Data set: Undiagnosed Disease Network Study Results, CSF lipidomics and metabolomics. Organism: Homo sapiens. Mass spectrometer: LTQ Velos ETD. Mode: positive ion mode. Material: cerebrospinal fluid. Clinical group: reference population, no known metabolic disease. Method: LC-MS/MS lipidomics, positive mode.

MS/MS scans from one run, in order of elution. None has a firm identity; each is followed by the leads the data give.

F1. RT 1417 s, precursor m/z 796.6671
634.6174 4555; 618.5842 1020 <C40H76NO3+>; 617.2464 209; 616.6187 9999; 604.5984 538; 264.2290 274
Call: Ion C47H90NO8+, likely [M+H]+ of C47H89NO8; structure open. Likely class: Sphingolipids. A better scan would help confirm this. (p = 0.91)

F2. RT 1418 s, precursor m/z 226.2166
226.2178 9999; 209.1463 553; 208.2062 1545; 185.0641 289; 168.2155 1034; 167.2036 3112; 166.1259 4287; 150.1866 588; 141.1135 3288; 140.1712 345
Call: Tentative composition C14H28NO+. A better scan would help confirm this.

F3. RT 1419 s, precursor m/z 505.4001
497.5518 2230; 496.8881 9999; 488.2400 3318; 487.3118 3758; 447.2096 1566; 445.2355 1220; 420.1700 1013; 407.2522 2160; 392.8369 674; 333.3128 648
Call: Tentative composition C30H53N2O4+. A better scan would help confirm this. Some main peaks are unassigned, so the spectrum may be mixed.
